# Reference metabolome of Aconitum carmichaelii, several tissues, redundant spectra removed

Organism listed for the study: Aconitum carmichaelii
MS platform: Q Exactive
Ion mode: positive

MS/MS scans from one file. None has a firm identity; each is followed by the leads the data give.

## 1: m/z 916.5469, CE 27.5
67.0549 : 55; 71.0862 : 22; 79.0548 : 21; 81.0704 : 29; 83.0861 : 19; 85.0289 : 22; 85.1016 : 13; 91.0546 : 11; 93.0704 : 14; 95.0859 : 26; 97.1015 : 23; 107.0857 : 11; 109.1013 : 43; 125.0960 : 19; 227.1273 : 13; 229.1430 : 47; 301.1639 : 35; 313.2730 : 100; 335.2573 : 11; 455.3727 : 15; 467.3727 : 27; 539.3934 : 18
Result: Fragments with one fitting formula: 125.0960 C8H13O+, 109.1013 C8H13+, 107.0857 C8H11+, 97.1015 C7H13+, 95.0859 C7H11+, 93.0704 C7H9+, 91.0546 C7H7+, 85.1016 C6H13+, 85.0289 C4H5O2+, 83.0861 C6H11+, 81.0704 C6H9+, 79.0548 C6H7+, 71.0862 C5H11+, 67.0549 C5H7+. No formula scored well. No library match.

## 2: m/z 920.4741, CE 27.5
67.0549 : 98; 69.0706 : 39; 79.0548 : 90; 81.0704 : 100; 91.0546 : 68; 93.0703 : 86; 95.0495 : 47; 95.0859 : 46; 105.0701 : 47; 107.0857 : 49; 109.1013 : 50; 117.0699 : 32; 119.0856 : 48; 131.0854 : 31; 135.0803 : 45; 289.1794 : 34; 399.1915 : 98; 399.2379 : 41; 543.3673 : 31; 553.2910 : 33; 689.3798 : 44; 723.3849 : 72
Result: Fragments with one fitting formula: 131.0854 C10H11+, 119.0856 C9H11+, 117.0699 C9H9+, 109.1013 C8H13+, 107.0857 C8H11+, 105.0701 C8H9+, 95.0859 C7H11+, 95.0495 C6H7O+, 93.0703 C7H9+, 91.0546 C7H7+, 81.0704 C6H9+, 79.0548 C6H7+, 69.0706 C5H9+, 67.0549 C5H7+. Commonly read as 91.0546 (benzyl or tropylium), though other structures fit. No formula scored well. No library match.

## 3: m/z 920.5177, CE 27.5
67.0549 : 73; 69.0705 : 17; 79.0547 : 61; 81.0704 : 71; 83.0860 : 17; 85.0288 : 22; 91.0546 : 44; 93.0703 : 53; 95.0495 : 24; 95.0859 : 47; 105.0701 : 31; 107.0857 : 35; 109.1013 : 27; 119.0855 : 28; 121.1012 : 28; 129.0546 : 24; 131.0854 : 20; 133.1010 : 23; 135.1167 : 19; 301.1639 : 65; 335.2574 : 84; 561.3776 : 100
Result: Best ion formula, uncertain: C45H78NO18+. Estimated probability 0.63.
Fragment ions: 67.0549 C5H7+ | 69.0705 C5H9+ | 79.0547 C6H7+ | 81.0704 C6H9+ | 83.0860 C6H11+ | 85.0288 C4H5O2+ | 91.0546 C7H7+ | 93.0703 C7H9+ | 95.0495 C6H7O+ | 95.0859 C7H11+ | 105.0701 C8H9+ | 107.0857 C8H11+ | 109.1013 C8H13+ | 119.0855 C9H11+ | 121.1012 C9H13+ | 129.0546 C6H9O3+ | 131.0854 C10H11+ | 133.1010 C10H13+ | 135.1167 C10H15+ | 301.1639 C15H25O6+ | 335.2574 C21H35O3+ | 561.3776 C33H53O7+

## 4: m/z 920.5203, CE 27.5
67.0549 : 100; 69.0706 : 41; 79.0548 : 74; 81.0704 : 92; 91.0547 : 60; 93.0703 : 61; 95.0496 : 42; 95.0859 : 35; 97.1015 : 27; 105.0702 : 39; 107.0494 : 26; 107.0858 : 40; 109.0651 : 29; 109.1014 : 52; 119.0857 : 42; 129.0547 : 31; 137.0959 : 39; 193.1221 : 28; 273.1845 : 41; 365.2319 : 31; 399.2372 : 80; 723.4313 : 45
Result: Fragments with one fitting formula: 129.0547 C6H9O3+, 119.0857 C9H11+, 109.1014 C8H13+, 109.0651 C7H9O+, 107.0858 C8H11+, 107.0494 C7H7O+, 105.0702 C8H9+, 97.1015 C7H13+, 95.0859 C7H11+, 95.0496 C6H7O+, 93.0703 C7H9+, 91.0547 C7H7+, 81.0704 C6H9+, 79.0548 C6H7+, 69.0706 C5H9+, 67.0549 C5H7+. Commonly read as 91.0547 (benzyl or tropylium), though other structures fit. No formula scored well. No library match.

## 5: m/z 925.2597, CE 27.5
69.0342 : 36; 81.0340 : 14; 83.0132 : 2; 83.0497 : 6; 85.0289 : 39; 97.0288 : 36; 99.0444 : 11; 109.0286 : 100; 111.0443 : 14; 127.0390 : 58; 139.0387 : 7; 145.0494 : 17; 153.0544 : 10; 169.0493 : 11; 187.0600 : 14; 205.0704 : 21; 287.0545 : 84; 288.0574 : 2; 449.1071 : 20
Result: Best ion formula, uncertain: C41H49O24+. Estimated probability 0.51.
Fragment ions: 69.0342 C4H5O+ | 81.0340 C5H5O+ | 83.0497 C5H7O+ | 85.0289 C4H5O2+ | 97.0288 C5H5O2+ | 99.0444 C5H7O2+ | 109.0286 C6H5O2+ | 111.0443 C6H7O2+ | 127.0390 C6H7O3+ | 139.0387 C7H7O3+ | 145.0494 C6H9O4+ | 153.0544 C8H9O3+ | 169.0493 C8H9O4+ | 187.0600 C8H11O5+ | 205.0704 C8H13O6+ | 287.0545 C15H11O6+ | 449.1071 C21H21O11+

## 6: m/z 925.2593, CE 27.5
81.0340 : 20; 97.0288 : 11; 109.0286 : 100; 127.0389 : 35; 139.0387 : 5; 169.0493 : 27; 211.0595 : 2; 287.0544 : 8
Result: Best ion formula, uncertain: C41H49O24+. Estimated probability 0.51.
Fragment ions: 81.0340 C5H5O+ | 97.0288 C5H5O2+ | 109.0286 C6H5O2+ | 127.0389 C6H7O3+ | 139.0387 C7H7O3+ | 169.0493 C8H9O4+ | 287.0544 C15H11O6+

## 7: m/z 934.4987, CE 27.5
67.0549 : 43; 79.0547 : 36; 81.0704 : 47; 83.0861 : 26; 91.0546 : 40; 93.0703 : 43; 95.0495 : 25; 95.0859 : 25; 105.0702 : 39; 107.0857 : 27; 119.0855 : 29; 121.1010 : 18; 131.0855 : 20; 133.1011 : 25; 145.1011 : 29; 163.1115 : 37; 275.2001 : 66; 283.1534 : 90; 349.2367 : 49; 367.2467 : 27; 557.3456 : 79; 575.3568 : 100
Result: Ion C45H76NO19+, likely [M+NH4]+ of C45H72O19; structure open. Estimated probability 0.78.
Fragment ions: 67.0549 C5H7+ | 79.0547 C6H7+ | 81.0704 C6H9+ | 83.0861 C6H11+ | 91.0546 C7H7+ | 93.0703 C7H9+ | 95.0495 C6H7O+ | 95.0859 C7H11+ | 105.0702 C8H9+ | 107.0857 C8H11+ | 119.0855 C9H11+ | 121.1010 C9H13+ | 131.0855 C10H11+ | 133.1011 C10H13+ | 145.1011 C11H13+ | 163.1115 C11H15O+ | 275.2001 C18H27O2+ | 283.1534 C15H23O5+ | 349.2367 C21H33O4+ | 367.2467 C21H35O5+ | 557.3456 C33H49O7+ | 575.3568 C33H51O8+

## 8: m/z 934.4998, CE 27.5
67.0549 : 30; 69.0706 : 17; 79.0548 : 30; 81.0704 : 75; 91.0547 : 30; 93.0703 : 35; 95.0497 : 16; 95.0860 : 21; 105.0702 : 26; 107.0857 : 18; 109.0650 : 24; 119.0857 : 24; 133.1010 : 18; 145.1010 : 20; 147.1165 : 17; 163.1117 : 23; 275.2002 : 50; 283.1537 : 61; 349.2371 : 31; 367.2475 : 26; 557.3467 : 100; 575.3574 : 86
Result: Ion C45H76NO19+, likely [M+NH4]+ of C45H72O19; structure open. Estimated probability 0.78.
Fragment ions: 67.0549 C5H7+ | 69.0706 C5H9+ | 79.0548 C6H7+ | 81.0704 C6H9+ | 91.0547 C7H7+ | 93.0703 C7H9+ | 95.0497 C6H7O+ | 95.0860 C7H11+ | 105.0702 C8H9+ | 107.0857 C8H11+ | 109.0650 C7H9O+ | 119.0857 C9H11+ | 133.1010 C10H13+ | 145.1010 C11H13+ | 147.1165 C11H15+ | 163.1117 C11H15O+ | 275.2002 C18H27O2+ | 283.1537 C15H23O5+ | 349.2371 C21H33O4+ | 367.2475 C21H35O5+ | 557.3467 C33H49O7+ | 575.3574 C33H51O8+

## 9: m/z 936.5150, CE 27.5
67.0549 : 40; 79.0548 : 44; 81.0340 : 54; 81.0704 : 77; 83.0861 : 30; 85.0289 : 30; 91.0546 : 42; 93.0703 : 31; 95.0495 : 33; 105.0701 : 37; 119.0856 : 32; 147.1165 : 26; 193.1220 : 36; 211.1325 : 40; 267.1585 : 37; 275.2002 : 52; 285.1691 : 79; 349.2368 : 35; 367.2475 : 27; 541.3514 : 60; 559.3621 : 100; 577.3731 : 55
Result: Best ion formula, uncertain: C45H78NO19+. Estimated probability 0.63.
Fragment ions: 67.0549 C5H7+ | 79.0548 C6H7+ | 81.0340 C5H5O+ | 81.0704 C6H9+ | 83.0861 C6H11+ | 85.0289 C4H5O2+ | 91.0546 C7H7+ | 93.0703 C7H9+ | 95.0495 C6H7O+ | 105.0701 C8H9+ | 119.0856 C9H11+ | 147.1165 C11H15+ | 193.1220 C12H17O2+ | 211.1325 C12H19O3+ | 267.1585 C15H23O4+ | 275.2002 C18H27O2+ | 285.1691 C15H25O5+ | 349.2368 C21H33O4+ | 367.2475 C21H35O5+ | 559.3621 C33H51O7+ | 577.3731 C33H53O8+

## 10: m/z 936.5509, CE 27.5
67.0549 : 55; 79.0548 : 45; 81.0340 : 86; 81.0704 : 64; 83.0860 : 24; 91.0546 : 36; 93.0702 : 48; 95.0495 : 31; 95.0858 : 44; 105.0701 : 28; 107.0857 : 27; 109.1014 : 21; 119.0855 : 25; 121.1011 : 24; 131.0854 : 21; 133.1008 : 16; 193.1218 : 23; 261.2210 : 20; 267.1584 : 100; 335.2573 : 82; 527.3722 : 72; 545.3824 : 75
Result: Fragments with one fitting formula: 133.1008 C10H13+, 131.0854 C10H11+, 121.1011 C9H13+, 119.0855 C9H11+, 109.1014 C8H13+, 107.0857 C8H11+, 105.0701 C8H9+, 95.0858 C7H11+, 95.0495 C6H7O+, 93.0702 C7H9+, 91.0546 C7H7+, 83.0860 C6H11+, 81.0704 C6H9+, 81.0340 C5H5O+, 79.0548 C6H7+, 67.0549 C5H7+. Commonly read as 91.0546 (benzyl or tropylium), though other structures fit. No formula scored well. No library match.

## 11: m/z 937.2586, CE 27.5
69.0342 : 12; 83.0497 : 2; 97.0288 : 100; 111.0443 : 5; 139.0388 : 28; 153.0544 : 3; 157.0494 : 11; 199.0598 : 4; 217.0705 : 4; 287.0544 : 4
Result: Fragments with one fitting formula: 111.0443 C6H7O2+, 97.0288 C5H5O2+, 69.0342 C4H5O+. No formula scored well. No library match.

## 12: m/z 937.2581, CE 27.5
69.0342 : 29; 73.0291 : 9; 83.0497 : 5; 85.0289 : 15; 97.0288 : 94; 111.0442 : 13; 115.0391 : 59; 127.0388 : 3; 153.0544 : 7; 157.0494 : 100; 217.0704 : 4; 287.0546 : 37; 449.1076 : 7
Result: Best ion formula, uncertain: C42H49O24+. Estimated probability 0.51.
Fragment ions: 69.0342 C4H5O+ | 73.0291 C3H5O2+ | 83.0497 C5H7O+ | 85.0289 C4H5O2+ | 97.0288 C5H5O2+ | 111.0442 C6H7O2+ | 115.0391 C5H7O3+ | 153.0544 C8H9O3+ | 157.0494 C7H9O4+ | 287.0546 C15H11O6+ | 449.1076 C21H21O11+

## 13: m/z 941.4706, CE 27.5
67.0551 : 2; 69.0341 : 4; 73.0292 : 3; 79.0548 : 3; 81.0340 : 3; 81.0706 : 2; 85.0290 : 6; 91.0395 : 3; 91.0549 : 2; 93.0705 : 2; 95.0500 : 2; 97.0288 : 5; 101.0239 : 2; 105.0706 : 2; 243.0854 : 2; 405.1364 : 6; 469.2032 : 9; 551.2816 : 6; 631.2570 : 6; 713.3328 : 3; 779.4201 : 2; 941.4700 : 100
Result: Ion C45H74NaO19+, likely [M+Na]+ of C45H74O19; structure open. Estimated probability 0.85.
Fragment ions: 67.0551 C5H7+ | 69.0341 C4H5O+ | 73.0292 C3H5O2+ | 79.0548 C6H7+ | 81.0340 C5H5O+ | 81.0706 C6H9+ | 85.0290 C4H5O2+ | 91.0395 C3H7O3+ | 91.0549 C7H7+ | 93.0705 C7H9+ | 95.0500 C6H7O+ | 97.0288 C5H5O2+ | 101.0239 C4H5O3+ | 105.0706 C8H9+ | 405.1364 C15H26NaO11+ | 551.2816 C27H44NaO10+ | 631.2570 C27H44NaO15+ | 779.4201 C39H64NaO14+ | 941.4700 C45H74NaO19+ (precursor)

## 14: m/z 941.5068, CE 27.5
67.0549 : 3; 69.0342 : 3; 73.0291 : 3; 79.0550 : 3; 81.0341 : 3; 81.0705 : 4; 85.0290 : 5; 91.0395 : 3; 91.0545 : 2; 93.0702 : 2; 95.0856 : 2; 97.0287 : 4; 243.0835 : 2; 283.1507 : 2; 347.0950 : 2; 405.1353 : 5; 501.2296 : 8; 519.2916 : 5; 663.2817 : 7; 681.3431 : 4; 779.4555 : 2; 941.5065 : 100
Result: Ion C46H78NaO18+, likely [M+Na]+ of C46H78O18; structure open. Estimated probability 0.75.
Fragment ions: 67.0549 C5H7+ | 69.0342 C4H5O+ | 73.0291 C3H5O2+ | 79.0550 C6H7+ | 81.0341 C5H5O+ | 81.0705 C6H9+ | 85.0290 C4H5O2+ | 91.0395 C3H7O3+ | 91.0545 C7H7+ | 93.0702 C7H9+ | 95.0856 C7H11+ | 97.0287 C5H5O2+ | 243.0835 C9H16NaO6+ | 283.1507 C13H24NaO5+ | 347.0950 C12H20NaO10+ | 405.1353 C24H21O6+ | 519.2916 C27H44NaO8+ | 663.2817 C28H48NaO16+ | 779.4555 C40H68NaO13+ | 941.5065 C46H78NaO18+ (precursor)

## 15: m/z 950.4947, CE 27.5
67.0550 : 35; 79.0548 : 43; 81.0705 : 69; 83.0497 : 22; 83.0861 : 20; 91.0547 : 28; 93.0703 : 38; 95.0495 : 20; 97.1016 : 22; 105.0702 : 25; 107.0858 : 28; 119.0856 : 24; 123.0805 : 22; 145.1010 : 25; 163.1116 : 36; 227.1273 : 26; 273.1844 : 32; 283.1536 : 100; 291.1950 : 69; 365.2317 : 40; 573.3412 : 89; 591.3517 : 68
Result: Ion C45H76NO20+, likely [M+NH4]+ of C45H72O20; structure open. Estimated probability 0.90.
Fragment ions: 67.0550 C5H7+ | 79.0548 C6H7+ | 81.0705 C6H9+ | 83.0497 C5H7O+ | 83.0861 C6H11+ | 91.0547 C7H7+ | 93.0703 C7H9+ | 95.0495 C6H7O+ | 97.1016 C7H13+ | 105.0702 C8H9+ | 107.0858 C8H11+ | 119.0856 C9H11+ | 123.0805 C8H11O+ | 145.1010 C11H13+ | 163.1116 C11H15O+ | 227.1273 C12H19O4+ | 273.1844 C18H25O2+ | 283.1536 C15H23O5+ | 291.1950 C18H27O3+ | 365.2317 C21H33O5+ | 573.3412 C33H49O8+ | 591.3517 C33H51O9+

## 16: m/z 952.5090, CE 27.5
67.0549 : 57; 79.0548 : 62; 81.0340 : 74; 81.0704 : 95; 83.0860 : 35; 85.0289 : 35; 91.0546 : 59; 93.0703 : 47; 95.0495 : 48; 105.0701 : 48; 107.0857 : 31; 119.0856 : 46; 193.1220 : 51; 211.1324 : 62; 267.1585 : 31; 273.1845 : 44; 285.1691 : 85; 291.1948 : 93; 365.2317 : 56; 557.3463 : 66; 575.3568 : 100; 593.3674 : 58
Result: Ion C45H78NO20+, likely [M+NH4]+ of C45H74O20; structure open. Estimated probability 0.80.
Fragment ions: 67.0549 C5H7+ | 79.0548 C6H7+ | 81.0340 C5H5O+ | 81.0704 C6H9+ | 83.0860 C6H11+ | 85.0289 C4H5O2+ | 91.0546 C7H7+ | 93.0703 C7H9+ | 95.0495 C6H7O+ | 105.0701 C8H9+ | 107.0857 C8H11+ | 119.0856 C9H11+ | 193.1220 C12H17O2+ | 211.1324 C12H19O3+ | 267.1585 C15H23O4+ | 273.1845 C18H25O2+ | 285.1691 C15H25O5+ | 291.1948 C18H27O3+ | 365.2317 C21H33O5+ | 575.3568 C33H51O8+ | 593.3674 C33H53O9+

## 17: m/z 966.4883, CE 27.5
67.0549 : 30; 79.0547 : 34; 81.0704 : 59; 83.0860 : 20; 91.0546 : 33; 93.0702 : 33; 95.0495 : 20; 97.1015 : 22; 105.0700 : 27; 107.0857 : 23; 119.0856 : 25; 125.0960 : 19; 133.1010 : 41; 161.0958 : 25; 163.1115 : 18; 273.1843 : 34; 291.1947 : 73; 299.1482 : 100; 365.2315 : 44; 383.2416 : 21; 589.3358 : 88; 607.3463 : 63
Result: Fragments with one fitting formula: 133.1010 C10H13+, 119.0856 C9H11+, 107.0857 C8H11+, 105.0700 C8H9+, 97.1015 C7H13+, 95.0495 C6H7O+, 93.0702 C7H9+, 91.0546 C7H7+, 83.0860 C6H11+, 81.0704 C6H9+, 79.0547 C6H7+, 67.0549 C5H7+. Commonly read as 91.0546 (benzyl or tropylium), though other structures fit. No formula scored well. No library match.

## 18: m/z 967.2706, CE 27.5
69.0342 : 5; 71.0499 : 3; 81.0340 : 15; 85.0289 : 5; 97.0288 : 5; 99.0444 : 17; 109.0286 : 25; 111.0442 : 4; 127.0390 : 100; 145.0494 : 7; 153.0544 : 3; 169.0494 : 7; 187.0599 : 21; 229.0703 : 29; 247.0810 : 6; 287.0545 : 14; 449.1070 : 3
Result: Fragments with one fitting formula: 127.0390 C6H7O3+, 109.0286 C6H5O2+, 99.0444 C5H7O2+, 97.0288 C5H5O2+, 81.0340 C5H5O+, 69.0342 C4H5O+. No formula scored well. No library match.

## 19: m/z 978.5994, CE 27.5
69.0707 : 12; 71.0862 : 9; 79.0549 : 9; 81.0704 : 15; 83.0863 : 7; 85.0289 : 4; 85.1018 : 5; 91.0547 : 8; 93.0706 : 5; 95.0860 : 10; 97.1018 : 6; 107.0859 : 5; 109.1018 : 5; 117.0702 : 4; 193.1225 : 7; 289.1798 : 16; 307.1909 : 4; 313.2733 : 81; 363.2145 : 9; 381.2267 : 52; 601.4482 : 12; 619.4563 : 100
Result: Fragments with one fitting formula: 97.1018 C7H13+, 95.0860 C7H11+, 93.0706 C7H9+, 91.0547 C7H7+, 85.1018 C6H13+, 83.0863 C6H11+, 81.0704 C6H9+, 79.0549 C6H7+, 71.0862 C5H11+, 69.0707 C5H9+. No formula scored well. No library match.

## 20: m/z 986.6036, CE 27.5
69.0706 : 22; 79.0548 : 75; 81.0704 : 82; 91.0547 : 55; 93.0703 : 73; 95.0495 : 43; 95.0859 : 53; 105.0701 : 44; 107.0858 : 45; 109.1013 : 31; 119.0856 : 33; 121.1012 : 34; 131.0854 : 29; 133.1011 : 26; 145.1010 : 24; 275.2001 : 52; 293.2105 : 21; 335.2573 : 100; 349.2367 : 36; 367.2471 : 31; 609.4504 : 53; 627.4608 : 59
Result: Fragments with one fitting formula: 145.1010 C11H13+, 133.1011 C10H13+, 131.0854 C10H11+, 121.1012 C9H13+, 119.0856 C9H11+, 109.1013 C8H13+, 107.0858 C8H11+, 105.0701 C8H9+, 95.0859 C7H11+, 95.0495 C6H7O+, 93.0703 C7H9+, 91.0547 C7H7+, 81.0704 C6H9+, 79.0548 C6H7+, 69.0706 C5H9+. Commonly read as 91.0547 (benzyl or tropylium), though other structures fit. No formula scored well. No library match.

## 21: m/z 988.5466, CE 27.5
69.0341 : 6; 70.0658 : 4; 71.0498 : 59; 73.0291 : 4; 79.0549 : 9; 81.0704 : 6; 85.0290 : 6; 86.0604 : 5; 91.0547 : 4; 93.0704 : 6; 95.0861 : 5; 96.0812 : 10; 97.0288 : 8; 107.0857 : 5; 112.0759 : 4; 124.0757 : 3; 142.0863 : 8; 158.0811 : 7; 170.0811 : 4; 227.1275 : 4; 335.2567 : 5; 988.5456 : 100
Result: Fragments with one fitting formula: 142.0863 C7H12NO2+, 124.0757 C7H10NO+, 112.0759 C6H10NO+, 107.0857 C8H11+, 97.0288 C5H5O2+, 96.0812 C6H10N+, 95.0861 C7H11+, 93.0704 C7H9+, 91.0547 C7H7+, 86.0604 C4H8NO+, 85.0290 C4H5O2+, 81.0704 C6H9+, 79.0549 C6H7+, 73.0291 C3H5O2+, 71.0498 C4H7O+, 70.0658 C4H8N+, 69.0341 C4H5O+. No formula scored well. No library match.
